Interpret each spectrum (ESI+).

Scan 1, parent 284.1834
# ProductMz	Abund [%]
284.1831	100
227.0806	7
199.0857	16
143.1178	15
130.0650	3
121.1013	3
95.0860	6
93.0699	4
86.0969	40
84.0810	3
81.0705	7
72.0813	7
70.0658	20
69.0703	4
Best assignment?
Small ions: 86.0969 C5H12N+, 72.0813 C4H10N+, 69.0703 C5H9+. No formula scored well. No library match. CE 35.

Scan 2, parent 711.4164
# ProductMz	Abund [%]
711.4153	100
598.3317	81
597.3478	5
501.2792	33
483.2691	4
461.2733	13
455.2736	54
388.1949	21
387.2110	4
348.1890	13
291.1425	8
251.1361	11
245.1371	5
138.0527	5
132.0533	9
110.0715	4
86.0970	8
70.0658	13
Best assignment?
Likely formula C34H56N8O7 ([M+Na]+, ion C34H56N8NaO7+). CE 35.
Possible structures for C34H56N8O7 [M+Na]+ (probability): CC(C)CC(NC(=O)C1CCCN1C(=O)C(CC(C)C)NC(=O)C1CCCN1C(=O)C(CC(C)C)NC(=O)C(N)Cc1cnc[nH]1)C(=O)O: 0.27 | not listed: 0.73

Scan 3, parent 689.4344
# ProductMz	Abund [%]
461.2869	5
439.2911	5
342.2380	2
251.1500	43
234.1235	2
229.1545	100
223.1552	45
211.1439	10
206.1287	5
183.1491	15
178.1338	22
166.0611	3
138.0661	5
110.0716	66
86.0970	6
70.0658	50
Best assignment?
Fragments: 229.1545 C11H21N2O3+, 110.0716 C5H8N3+. Tentatively CC(C)CC(NC(=O)C1CCCN1C(=O)C(CC(C)C)NC(=O)C1CCCN1C(=O)C(CC(C)C)NC(=O)C(N)Cc1cnc[nH]1)C(=O)O or a related isomer (C34H56N8O7, [M+H]+). CE 35.
Possible structures for C34H56N8O7 [M+H]+ (probability): CC(C)CC(NC(=O)C1CCCN1C(=O)C(CC(C)C)NC(=O)C1CCCN1C(=O)C(CC(C)C)NC(=O)C(N)Cc1cnc[nH]1)C(=O)O: 0.31 | CC(C)CC(N)C(=O)NC(Cc1cnc[nH]1)C(=O)NC(CC(C)C)C(=O)N1CCCC1C(=O)NC(CC(C)C)C(=O)N1CCCC1C(=O)O: 0.04 | not listed: 0.65

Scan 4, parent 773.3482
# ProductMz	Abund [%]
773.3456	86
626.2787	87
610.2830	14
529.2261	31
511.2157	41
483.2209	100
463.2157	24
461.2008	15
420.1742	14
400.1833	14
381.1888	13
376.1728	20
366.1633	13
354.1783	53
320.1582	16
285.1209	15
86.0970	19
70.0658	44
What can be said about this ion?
Tentatively CC(C)C(NC(=O)C1CCCN1C(=O)C(N)Cc1ccc(O)cc1)C(=O)NC(CCC(=O)O)C(=O)N1CCCC1C(=O)NC(Cc1ccccc1)C(=O)O or a related isomer (C38H50N6O10, [M+Na]+). CE 35.
Possible structures for C38H50N6O10 [M+Na]+ (probability): CC(C)C(NC(=O)C1CCCN1C(=O)C(N)Cc1ccc(O)cc1)C(=O)NC(CCC(=O)O)C(=O)N1CCCC1C(=O)NC(Cc1ccccc1)C(=O)O: 0.51 | CC(C)C(NC(=O)C(N)Cc1ccc(O)cc1)C(=O)N1CCCC1C(=O)NC(CCC(=O)O)C(=O)N1CCCC1C(=O)NC(Cc1ccccc1)C(=O)O: 0.08 | not listed: 0.41

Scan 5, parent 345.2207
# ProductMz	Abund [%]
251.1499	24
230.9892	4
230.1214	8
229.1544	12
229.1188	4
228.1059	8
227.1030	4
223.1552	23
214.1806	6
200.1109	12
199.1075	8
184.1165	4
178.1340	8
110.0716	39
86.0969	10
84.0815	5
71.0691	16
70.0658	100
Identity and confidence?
Small ions: 110.0716 C5H8N3+, 86.0969 C5H12N+. No formula scored well. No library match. CE 35.

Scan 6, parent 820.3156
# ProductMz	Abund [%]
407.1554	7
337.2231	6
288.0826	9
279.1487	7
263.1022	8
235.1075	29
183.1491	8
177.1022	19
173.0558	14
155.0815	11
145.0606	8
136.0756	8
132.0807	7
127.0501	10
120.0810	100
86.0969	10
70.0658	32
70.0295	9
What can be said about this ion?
Small ions: 173.0558 C6H9N2O4+, 155.0815 C7H11N2O2+, 120.0810 C8H10N+. No formula scored well. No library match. CE 35.

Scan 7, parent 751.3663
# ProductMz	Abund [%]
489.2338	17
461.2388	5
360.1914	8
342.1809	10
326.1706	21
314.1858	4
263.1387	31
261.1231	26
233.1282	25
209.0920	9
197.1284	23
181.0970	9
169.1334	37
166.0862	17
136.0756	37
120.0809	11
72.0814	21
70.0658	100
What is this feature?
Main product ions: 169.1334 C9H17N2O+, 70.0658 C4H8N+. Tentatively CC(C)C(NC(=O)C1CCCN1C(=O)C(N)Cc1ccc(O)cc1)C(=O)NC(CCC(=O)O)C(=O)N1CCCC1C(=O)NC(Cc1ccccc1)C(=O)O or a related isomer (C38H50N6O10, [M+H]+). Likely class: Carboxylic acids and derivatives. CE 35.
Possible structures for C38H50N6O10 [M+H]+ (probability): CC(C)C(NC(=O)C1CCCN1C(=O)C(N)Cc1ccc(O)cc1)C(=O)NC(CCC(=O)O)C(=O)N1CCCC1C(=O)NC(Cc1ccccc1)C(=O)O: 0.63 | not listed: 0.37

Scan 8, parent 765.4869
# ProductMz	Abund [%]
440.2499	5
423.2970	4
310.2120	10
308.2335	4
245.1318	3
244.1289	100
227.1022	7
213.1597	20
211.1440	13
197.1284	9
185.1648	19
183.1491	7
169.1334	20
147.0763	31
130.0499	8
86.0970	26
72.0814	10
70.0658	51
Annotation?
Peaks explained: 244.1289 C10H18N3O4+, 147.0763 C5H11N2O3+, 86.0970 C5H12N+, 70.0658 C4H8N+. Likely formula C37H64N8O9 ([M+H]+, ion C37H65N8O9+). CE 35.

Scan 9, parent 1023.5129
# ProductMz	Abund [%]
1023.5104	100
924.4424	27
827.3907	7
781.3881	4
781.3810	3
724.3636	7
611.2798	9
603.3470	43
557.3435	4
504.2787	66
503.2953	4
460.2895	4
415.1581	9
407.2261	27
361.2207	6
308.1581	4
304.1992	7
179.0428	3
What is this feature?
Tentatively CC(C)CC(NC(=O)C(NC(=O)C1CCCN1C(=O)C(CCC(=O)O)NC(=O)C(CCC(N)=O)NC(=O)C(N)Cc1ccc(O)cc1)C(C)C)C(=O)NCC(=O)N1CCCC1C(=O)NC(C(=O)O)C(C)C or a related isomer (C47H72N10O14, [M+Na]+). Likely class: Carboxylic acids and derivatives. Another ion of the same compound would help confirm this. CE 35.

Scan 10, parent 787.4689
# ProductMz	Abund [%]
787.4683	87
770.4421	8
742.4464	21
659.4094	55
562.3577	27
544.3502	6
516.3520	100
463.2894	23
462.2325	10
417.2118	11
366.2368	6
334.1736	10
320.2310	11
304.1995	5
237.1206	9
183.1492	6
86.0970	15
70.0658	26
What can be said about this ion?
Fragments: 742.4464 C36H61N7NaO8+, 86.0970 C5H12N+, 70.0658 C4H8N+. Ion formula probably C37H64N8NaO9+. CE 35.

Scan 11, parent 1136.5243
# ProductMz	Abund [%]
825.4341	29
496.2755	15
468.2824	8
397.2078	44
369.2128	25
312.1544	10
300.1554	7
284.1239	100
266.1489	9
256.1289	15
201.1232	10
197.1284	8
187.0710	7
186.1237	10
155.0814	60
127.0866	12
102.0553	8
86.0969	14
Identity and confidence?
Small ions: 155.0814 C7H11N2O2+, 127.0866 C6H11N2O+, 86.0969 C5H12N+. No formula scored well. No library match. CE 35.

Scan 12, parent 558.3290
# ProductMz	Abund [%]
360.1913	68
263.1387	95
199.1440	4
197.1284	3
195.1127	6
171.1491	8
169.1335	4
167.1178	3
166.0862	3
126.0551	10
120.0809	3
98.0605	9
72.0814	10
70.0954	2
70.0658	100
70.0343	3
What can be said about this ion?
Fragments: 263.1387 C14H19N2O3+, 70.0658 C4H8N+. Likely CC(C)C(N)C(=O)NC(C(=O)N1CCCC1C(=O)N1CCCC1C(=O)NC(Cc1ccccc1)C(=O)O)C(C)C or a close isomer (C29H43N5O6, [M+H]+). Likely class: Polypeptides. CE 35.
Possible structures for C29H43N5O6 [M+H]+ (probability): CC(C)C(N)C(=O)NC(C(=O)N1CCCC1C(=O)N1CCCC1C(=O)NC(Cc1ccccc1)C(=O)O)C(C)C: 0.77 | not listed: 0.23

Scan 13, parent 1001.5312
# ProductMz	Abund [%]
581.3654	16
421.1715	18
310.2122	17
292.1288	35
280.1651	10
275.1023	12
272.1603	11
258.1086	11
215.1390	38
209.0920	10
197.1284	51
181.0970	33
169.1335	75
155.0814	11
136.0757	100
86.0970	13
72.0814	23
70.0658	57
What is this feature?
Likely CC(C)CC(NC(=O)C(NC(=O)C1CCCN1C(=O)C(CCC(=O)O)NC(=O)C(CCC(N)=O)NC(=O)C(N)Cc1ccc(O)cc1)C(C)C)C(=O)NCC(=O)N1CCCC1C(=O)NC(C(=O)O)C(C)C or a close isomer (C47H72N10O14, [M+H]+). Likely class: Carboxylic acids and derivatives. CE 35.
Possible structures for C47H72N10O14 [M+H]+ (probability): CC(C)CC(NC(=O)C(NC(=O)C1CCCN1C(=O)C(CCC(=O)O)NC(=O)C(CCC(N)=O)NC(=O)C(N)Cc1ccc(O)cc1)C(C)C)C(=O)NCC(=O)N1CCCC1C(=O)NC(C(=O)O)C(C)C: 0.73 | not listed: 0.27

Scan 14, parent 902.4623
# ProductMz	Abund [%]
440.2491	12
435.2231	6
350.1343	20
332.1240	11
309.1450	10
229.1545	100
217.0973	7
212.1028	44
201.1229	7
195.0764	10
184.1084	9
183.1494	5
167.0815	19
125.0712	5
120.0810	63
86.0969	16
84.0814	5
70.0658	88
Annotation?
Tentatively CCC(C)C(NC(=O)C1CCCN1C(=O)C(CC(N)=O)NC(=O)C1CCCN1C(=O)C(NC(=O)C(CC(=O)O)NC(=O)C(CO)NC(=O)C(N)Cc1ccccc1)C(C)CC)C(=O)O or a related isomer (C42H63N9O13, [M+H]+). Likely class: Peptidomimetics. CE 35.
Possible structures for C42H63N9O13 [M+H]+ (probability): CCC(C)C(NC(=O)C1CCCN1C(=O)C(CC(N)=O)NC(=O)C1CCCN1C(=O)C(NC(=O)C(CC(=O)O)NC(=O)C(CO)NC(=O)C(N)Cc1ccccc1)C(C)CC)C(=O)O: 0.28 | CCC(C)C(NC(=O)C(CC(=O)O)NC(=O)C(CO)NC(=O)C(N)Cc1ccccc1)C(=O)N1CCCC1C(=O)NC(CC(N)=O)C(=O)N1CCCC1C(=O)NC(CC(C)C)C(=O)O (in silico): 0.03 | not listed: 0.69

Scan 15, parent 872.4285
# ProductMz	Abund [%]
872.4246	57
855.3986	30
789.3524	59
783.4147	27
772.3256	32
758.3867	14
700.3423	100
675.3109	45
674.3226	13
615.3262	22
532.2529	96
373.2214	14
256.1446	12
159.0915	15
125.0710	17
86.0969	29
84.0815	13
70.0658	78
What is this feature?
Small ions: 159.0915 C10H11N2+, 125.0710 C6H9N2O+, 86.0969 C5H12N+. No formula scored well. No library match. CE 35.

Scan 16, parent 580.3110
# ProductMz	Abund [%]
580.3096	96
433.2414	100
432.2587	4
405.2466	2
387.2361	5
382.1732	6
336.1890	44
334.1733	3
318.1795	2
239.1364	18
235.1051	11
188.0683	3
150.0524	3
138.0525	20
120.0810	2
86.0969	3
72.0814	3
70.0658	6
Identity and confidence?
Likely CC(C)C(N)C(=O)NC(C(=O)N1CCCC1C(=O)N1CCCC1C(=O)NC(Cc1ccccc1)C(=O)O)C(C)C or a close isomer (C29H43N5O6, [M+Na]+). Likely class: Polypeptides. CE 35.
Possible structures for C29H43N5O6 [M+Na]+ (probability): CC(C)C(N)C(=O)NC(C(=O)N1CCCC1C(=O)N1CCCC1C(=O)NC(Cc1ccccc1)C(=O)O)C(C)C: 0.77 | not listed: 0.23

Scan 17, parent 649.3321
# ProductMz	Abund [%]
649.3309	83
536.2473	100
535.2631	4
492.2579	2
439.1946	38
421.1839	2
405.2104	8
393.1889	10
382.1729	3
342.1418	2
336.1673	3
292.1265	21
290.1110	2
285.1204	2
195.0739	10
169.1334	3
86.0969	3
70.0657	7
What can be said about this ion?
Fragments: 536.2473 C26H35N5NaO6+, 195.0739 C7H12N2NaO3+, 70.0657 C4H8N+. Tentatively Isoleucine, L-prolyl-phenylalanyl-prolylglycyl-prolyl-, CCC(C)C(NC(=O)C1CCCN1C(=O)CNC(=O)C1CCCN1C(=O)C(Cc1ccccc1)NC(=O)C1CCCN1)C(=O)O or a related isomer (C32H46N6O7, [M+Na]+). Likely class: Polypeptides. CE 35.
Possible structures for C32H46N6O7 [M+Na]+ (probability): Isoleucine, L-prolyl-phenylalanyl-prolylglycyl-prolyl-, CCC(C)C(NC(=O)C1CCCN1C(=O)CNC(=O)C1CCCN1C(=O)C(Cc1ccccc1)NC(=O)C1CCCN1)C(=O)O: 0.68 | CC(C)CC(NC(=O)C1CCCN1C(=O)CNC(=O)C1CCCN1C(=O)C(Cc1ccccc1)NC(=O)C1CCCN1)C(=O)O (in silico): 0.03 | not listed: 0.29

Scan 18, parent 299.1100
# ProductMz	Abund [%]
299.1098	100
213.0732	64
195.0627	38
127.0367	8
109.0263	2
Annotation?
Assigned ions: 213.0732 C8H14NaO5+, 195.0627 C8H12NaO4+, 127.0367 C4H8NaO3+. Likely 3R-[3R-(3R-Hydroxybutyryloxy)-butyryloxy)buteric acid, CC(O)CC(=O)OC(C)CC(=O)OC(C)CC(=O)O (C12H20O7, [M+Na]+). CE 35.
Possible structures for C12H20O7 [M+Na]+ (probability): 3R-[3R-(3R-Hydroxybutyryloxy)-butyryloxy)buteric acid, CC(O)CC(=O)OC(C)CC(=O)OC(C)CC(=O)O: 0.71 | not listed: 0.29

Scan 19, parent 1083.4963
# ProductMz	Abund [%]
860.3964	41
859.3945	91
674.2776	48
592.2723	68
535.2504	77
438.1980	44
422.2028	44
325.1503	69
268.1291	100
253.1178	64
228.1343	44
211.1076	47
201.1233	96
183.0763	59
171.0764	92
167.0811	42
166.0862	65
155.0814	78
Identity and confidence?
Small ions: 171.0764 C7H11N2O3+, 155.0814 C7H11N2O2+. No formula scored well. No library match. CE 35.

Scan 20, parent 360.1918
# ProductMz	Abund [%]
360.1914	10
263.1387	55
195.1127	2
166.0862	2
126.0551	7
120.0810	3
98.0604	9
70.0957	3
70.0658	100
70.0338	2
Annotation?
Likely Pro-Pro-Phe, O=C(O)C(Cc1ccccc1)NC(=O)C1CCCN1C(=O)C1CCCN1 or a close isomer (C19H25N3O4, [M+H]+). Likely class: Polypeptides. CE 35.
Possible structures for C19H25N3O4 [M+H]+ (probability): Pro-Pro-Phe, O=C(O)C(Cc1ccccc1)NC(=O)C1CCCN1C(=O)C1CCCN1: 0.72 | not listed: 0.28

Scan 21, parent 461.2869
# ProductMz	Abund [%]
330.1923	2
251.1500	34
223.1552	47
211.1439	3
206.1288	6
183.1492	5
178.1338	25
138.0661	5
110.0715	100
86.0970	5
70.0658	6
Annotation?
Small ions: 138.0661 C6H8N3O+, 110.0715 C5H8N3+, 86.0970 C5H12N+. Candidate ion formulas, none certain: C23H37N6O4+ (score 0.17, explains 93%). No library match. CE 35.

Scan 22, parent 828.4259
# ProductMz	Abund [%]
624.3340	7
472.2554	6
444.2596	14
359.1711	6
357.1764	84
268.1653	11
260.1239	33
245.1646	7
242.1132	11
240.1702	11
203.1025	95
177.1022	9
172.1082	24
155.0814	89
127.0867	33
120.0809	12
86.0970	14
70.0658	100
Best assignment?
Fragment formulas: 260.1239 C10H18N3O5+, 203.1025 C8H15N2O4+, 172.1082 C7H14N3O2+, 155.0814 C7H11N2O2+, 127.0867 C6H11N2O+, 70.0658 C4H8N+. Likely formula C39H57N9O11 ([M+H]+, ion C39H58N9O11+). Likely class: Polypeptides. CE 35.

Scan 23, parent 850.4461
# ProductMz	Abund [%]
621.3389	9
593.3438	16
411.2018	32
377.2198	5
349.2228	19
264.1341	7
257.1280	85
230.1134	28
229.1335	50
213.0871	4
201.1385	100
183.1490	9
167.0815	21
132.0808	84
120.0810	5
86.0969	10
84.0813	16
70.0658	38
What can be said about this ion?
Ion formula probably C42H60N9O10+. CE 35.

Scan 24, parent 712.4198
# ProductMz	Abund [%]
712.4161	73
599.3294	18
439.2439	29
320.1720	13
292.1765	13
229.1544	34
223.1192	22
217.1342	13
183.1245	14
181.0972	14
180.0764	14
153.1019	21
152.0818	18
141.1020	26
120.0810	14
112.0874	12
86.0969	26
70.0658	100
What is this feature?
Tentatively CC(C)CC(N)C(=O)NC(Cc1cnc[nH]1)C(=O)NC(CC(C)C)C(=O)N1CCCC1C(=O)NC(CC(C)C)C(=O)N1CCCC1C(=O)O or a related isomer (C34H56N8O7, [M+Na]+). The selected precursor is its M+1 isotope peak. CE 35.

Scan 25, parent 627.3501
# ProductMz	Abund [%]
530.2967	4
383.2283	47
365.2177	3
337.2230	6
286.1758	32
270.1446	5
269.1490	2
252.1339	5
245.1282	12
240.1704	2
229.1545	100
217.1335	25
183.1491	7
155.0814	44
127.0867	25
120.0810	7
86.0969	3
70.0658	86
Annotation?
Peaks explained: 229.1545 C11H21N2O3+, 70.0658 C4H8N+. Likely Isoleucine, L-prolyl-phenylalanyl-prolylglycyl-prolyl-, CCC(C)C(NC(=O)C1CCCN1C(=O)CNC(=O)C1CCCN1C(=O)C(Cc1ccccc1)NC(=O)C1CCCN1)C(=O)O or a close isomer (C32H46N6O7, [M+H]+). Likely class: Polypeptides. CE 35.
Possible structures for C32H46N6O7 [M+H]+ (probability): Isoleucine, L-prolyl-phenylalanyl-prolylglycyl-prolyl-, CCC(C)C(NC(=O)C1CCCN1C(=O)CNC(=O)C1CCCN1C(=O)C(Cc1ccccc1)NC(=O)C1CCCN1)C(=O)O: 0.74 | not listed: 0.26
